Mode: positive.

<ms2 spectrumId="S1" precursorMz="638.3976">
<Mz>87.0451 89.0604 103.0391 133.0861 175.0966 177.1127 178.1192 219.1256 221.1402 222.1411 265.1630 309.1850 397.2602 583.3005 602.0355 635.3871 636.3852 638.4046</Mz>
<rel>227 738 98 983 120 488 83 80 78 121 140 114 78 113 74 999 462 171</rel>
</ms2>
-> Ion C27H60NO15+, likely [M+NH4]+ of C27H56O15; structure open. Class: Organooxygen compounds. Estimated probability 0.87. Observed at 3.1 min.
Peak assignments: 89.0604 C4H9O2+ | 103.0391 C4H7O3+ | 175.0966 C8H15O4+ | 177.1127 C8H17O4+ | 222.1411 C17H18+• | 265.1630 C12H25O6+ | 309.1850 C21H25O2+
Possible structures for C27H56O15 [M+NH4]+ (probability): OCCOCCOCCOCCOCCOCCOCCOCCOCCOCCOCCOCCOCCOCO (in silico) 0.06 | OCCOCCOCCOCCOCCOCCOCCOCCOCCOCCOCCOCCOCC(O)CO (in silico) 0.05 | other 0.89

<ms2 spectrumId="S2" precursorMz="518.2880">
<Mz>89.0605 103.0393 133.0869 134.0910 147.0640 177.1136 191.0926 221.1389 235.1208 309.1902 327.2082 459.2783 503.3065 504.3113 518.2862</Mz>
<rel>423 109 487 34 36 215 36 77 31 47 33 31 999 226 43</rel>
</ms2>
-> Small ions: 103.0393 C4H7O3+, 89.0605 C4H9O2+. Commonly read as 89.0605 (polyethylene glycol unit), though other structures fit. Observed at 2.9 min.

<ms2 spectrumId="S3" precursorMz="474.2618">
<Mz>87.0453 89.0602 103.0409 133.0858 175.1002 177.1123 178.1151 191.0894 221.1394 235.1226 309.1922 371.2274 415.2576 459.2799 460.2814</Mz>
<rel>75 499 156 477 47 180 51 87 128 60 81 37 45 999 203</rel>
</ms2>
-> Small ions: 89.0602 C4H9O2+. Commonly read as 89.0602 (polyethylene glycol unit), though other structures fit. Observed at 2.8 min.

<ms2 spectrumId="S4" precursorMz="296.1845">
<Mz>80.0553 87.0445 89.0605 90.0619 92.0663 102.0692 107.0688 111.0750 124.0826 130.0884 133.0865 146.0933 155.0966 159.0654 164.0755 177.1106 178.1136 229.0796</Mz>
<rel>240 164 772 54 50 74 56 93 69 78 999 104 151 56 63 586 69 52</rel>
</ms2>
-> Small ions: 89.0605 C4H9O2+, 87.0445 C4H7O2+. Commonly read as 89.0605 (polyethylene glycol unit), though other structures fit. Observed at 3.0 min.

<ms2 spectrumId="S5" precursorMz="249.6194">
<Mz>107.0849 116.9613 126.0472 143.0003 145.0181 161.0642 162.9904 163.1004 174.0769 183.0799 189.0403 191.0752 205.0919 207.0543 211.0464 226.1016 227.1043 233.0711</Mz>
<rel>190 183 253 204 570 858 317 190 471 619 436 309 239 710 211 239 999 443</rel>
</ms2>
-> Not annotated. Observed at 2.8 min.

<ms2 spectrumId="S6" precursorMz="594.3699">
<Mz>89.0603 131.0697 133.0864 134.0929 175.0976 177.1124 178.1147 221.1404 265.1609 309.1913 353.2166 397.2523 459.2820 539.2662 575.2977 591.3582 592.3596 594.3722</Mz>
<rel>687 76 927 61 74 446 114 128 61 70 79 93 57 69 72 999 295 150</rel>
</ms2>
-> Ion C25H56NO14+, likely [M+NH4]+ of C25H52O14; structure open. Class: Organooxygen compounds. Estimated probability 0.87. Observed at 3.0 min.
Peak assignments: 89.0603 C4H9O2+ | 131.0697 C6H11O3+ | 177.1124 C8H17O4+ | 221.1404 C13H19NO2+• | 309.1913 C14H29O7+ | 594.3722 precursor
Possible structures for C25H52O14 [M+NH4]+ (probability): OCCOCCOCCOCCOCCOCCOCCOCCOCCOCCOCCOCCOCO (in silico) 0.08 | OCCOCCOCCOCCOCCOCCOCCOCCOCCOCCOCCOCC(O)CO (in silico) 0.05 | other 0.87

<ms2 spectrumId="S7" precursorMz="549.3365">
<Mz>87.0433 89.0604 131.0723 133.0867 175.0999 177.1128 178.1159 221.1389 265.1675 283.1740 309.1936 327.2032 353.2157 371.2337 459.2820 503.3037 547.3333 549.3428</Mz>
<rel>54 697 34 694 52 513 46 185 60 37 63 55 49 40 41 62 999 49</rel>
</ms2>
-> Small ions: 89.0604 C4H9O2+, 87.0433 C4H7O2+. Commonly read as 89.0604 (polyethylene glycol unit), though other structures fit. Observed at 3.0 min.

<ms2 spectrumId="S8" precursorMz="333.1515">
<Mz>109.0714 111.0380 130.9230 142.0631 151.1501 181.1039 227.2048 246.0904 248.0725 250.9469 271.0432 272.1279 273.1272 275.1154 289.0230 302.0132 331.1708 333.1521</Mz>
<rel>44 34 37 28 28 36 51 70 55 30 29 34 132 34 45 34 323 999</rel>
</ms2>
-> Tentative composition C13H26NaO8+. This ion alone may not settle the call. Observed at 2.7 min.

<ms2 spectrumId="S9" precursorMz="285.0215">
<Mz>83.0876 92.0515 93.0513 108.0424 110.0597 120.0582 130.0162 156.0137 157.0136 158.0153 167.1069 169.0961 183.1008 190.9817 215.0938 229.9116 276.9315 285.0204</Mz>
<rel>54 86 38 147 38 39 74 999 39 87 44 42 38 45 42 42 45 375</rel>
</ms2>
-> The ion is C10H10ClN4O2S+. A better scan would help confirm this. Some main peaks are unassigned, so the spectrum may be mixed. Observed at 2.8 min.

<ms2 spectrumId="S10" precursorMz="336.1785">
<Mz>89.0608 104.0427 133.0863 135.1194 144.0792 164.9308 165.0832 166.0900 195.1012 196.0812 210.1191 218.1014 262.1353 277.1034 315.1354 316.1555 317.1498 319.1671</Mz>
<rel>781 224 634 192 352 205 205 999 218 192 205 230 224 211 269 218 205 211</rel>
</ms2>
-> Losses from the precursor: C3H9N to 277.1034. Observed at 3.1 min.

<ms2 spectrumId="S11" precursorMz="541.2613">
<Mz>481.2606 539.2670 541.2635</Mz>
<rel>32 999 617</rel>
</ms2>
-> Tentative composition C22H46KO12+. This ion alone may not settle the call. Some main peaks are unassigned, so the spectrum may be mixed. Observed at 2.9 min.

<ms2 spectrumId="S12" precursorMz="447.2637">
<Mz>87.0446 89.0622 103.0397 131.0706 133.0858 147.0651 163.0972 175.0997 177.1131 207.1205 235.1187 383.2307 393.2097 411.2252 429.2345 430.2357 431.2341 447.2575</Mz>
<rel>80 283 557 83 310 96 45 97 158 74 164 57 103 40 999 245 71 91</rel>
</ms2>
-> Small ions: 131.0706 C6H11O3+, 103.0397 C4H7O3+, 87.0446 C4H7O2+. Observed at 2.7 min.

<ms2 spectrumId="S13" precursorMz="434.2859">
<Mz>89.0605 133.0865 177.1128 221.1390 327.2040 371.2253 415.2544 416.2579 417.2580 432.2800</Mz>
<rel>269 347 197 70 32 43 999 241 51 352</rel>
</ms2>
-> Small ions: 89.0605 C4H9O2+. Commonly read as 89.0605 (polyethylene glycol unit), though other structures fit. Observed at 2.7 min.

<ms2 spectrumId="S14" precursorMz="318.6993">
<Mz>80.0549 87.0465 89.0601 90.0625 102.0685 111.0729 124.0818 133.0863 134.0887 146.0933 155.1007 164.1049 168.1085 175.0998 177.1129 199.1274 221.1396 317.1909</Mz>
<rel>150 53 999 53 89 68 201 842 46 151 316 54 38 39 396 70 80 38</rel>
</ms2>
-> Small ions: 89.0601 C4H9O2+. Commonly read as 89.0601 (polyethylene glycol unit), though other structures fit. Observed at 3.1 min.

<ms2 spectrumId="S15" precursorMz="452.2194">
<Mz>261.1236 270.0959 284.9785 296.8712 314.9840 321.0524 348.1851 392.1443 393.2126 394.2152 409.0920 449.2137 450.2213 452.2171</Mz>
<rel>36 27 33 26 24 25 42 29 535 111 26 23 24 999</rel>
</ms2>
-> Ranked ion formulas (unconfirmed): C23H35NO6P+ (score 0.17, explains 56%). Observed at 2.7 min.

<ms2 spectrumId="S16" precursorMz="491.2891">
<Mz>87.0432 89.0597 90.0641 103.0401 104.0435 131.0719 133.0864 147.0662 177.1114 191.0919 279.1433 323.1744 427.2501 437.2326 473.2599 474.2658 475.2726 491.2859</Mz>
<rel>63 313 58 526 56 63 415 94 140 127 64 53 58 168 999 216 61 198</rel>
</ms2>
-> Tentative composition C28H44O5P+. The call may need more than this one scan. Observed at 2.8 min.

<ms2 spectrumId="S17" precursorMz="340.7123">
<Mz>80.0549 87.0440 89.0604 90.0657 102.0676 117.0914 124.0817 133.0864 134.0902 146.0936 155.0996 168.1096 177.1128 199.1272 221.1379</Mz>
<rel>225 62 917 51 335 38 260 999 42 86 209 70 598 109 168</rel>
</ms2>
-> Small ions: 89.0604 C4H9O2+, 87.0440 C4H7O2+. Commonly read as 89.0604 (polyethylene glycol unit), though other structures fit. Observed at 3.2 min.

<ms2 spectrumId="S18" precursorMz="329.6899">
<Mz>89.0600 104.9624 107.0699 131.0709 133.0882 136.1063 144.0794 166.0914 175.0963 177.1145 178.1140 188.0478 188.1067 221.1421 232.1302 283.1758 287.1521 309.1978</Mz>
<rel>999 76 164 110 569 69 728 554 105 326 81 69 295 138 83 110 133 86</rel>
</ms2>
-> Small ions: 107.0699 C4H11O3+, 89.0600 C4H9O2+. Commonly read as 89.0600 (polyethylene glycol unit), though other structures fit. Observed at 3.1 min.

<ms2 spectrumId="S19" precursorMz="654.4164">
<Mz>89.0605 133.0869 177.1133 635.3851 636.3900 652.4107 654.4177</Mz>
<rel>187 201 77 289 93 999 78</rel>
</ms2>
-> Tentatively HO-PEG14-OH, OCCOCCOCCOCCOCCOCCOCCOCCOCCOCCOCCOCCOCCOCCO (C28H58O15, [M+NH4]+). The selected precursor is its M+2 isotope peak. Estimated probability 0.70. Observed at 3.1 min.

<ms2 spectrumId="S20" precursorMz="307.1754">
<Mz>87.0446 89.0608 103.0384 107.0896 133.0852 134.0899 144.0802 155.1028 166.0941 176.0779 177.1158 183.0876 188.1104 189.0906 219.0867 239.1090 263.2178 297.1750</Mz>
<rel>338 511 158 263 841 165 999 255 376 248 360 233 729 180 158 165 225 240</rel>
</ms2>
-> Small ions: 144.0802 C10H10N+, 103.0384 C4H7O3+, 87.0446 C4H7O2+. Observed at 3.0 min.

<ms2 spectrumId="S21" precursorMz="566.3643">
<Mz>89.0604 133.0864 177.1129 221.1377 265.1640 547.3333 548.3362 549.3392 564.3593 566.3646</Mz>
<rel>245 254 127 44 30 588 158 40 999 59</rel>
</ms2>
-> Small ions: 89.0604 C4H9O2+. Commonly read as 89.0604 (polyethylene glycol unit), though other structures fit. Observed at 3.0 min.

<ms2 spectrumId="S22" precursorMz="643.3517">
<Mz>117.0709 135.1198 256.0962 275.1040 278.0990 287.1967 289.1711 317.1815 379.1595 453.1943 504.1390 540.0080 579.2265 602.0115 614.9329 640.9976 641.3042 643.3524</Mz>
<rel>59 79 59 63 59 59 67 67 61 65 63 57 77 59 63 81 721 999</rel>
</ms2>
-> Tentative composition C27H56NaO15+. This ion alone may not settle the call. Observed at 3.1 min.

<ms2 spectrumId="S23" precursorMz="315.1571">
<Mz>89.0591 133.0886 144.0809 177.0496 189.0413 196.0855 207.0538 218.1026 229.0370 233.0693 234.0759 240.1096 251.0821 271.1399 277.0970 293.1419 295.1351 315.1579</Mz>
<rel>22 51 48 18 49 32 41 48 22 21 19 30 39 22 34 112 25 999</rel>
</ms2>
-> Tentative composition C19H23O4+. A better scan would help confirm this. Observed at 3.0 min.

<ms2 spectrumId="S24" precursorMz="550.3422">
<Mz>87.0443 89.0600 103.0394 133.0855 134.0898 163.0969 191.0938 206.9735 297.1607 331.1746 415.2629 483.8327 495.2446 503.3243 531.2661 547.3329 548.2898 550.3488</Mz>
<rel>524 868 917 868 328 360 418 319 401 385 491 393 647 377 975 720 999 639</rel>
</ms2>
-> Small ions: 103.0394 C4H7O3+, 89.0600 C4H9O2+, 87.0443 C4H7O2+. Commonly read as 89.0600 (polyethylene glycol unit), though other structures fit. Observed at 2.9 min.

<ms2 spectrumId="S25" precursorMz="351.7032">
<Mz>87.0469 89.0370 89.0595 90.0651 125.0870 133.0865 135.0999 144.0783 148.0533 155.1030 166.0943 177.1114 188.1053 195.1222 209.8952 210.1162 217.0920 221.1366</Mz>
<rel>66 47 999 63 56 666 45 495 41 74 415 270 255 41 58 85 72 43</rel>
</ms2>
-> Small ions: 89.0595 C4H9O2+. Commonly read as 89.0595 (polyethylene glycol unit), though other structures fit. Observed at 3.2 min.

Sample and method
Species: Homo sapiens
Instrument: maXis impact HD
Study design: Untargeted stool metabolomics of citizen-scientist fecal swabs from the American Gut Project. Samples were chosen to compare people who reported recent antibiotic use with those who reported none, and people who eat many versus few plant types per week.
Sample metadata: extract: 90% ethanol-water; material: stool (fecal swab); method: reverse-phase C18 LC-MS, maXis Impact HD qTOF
Data set: American Gut Phase 1 - Metabolomics
MassIVE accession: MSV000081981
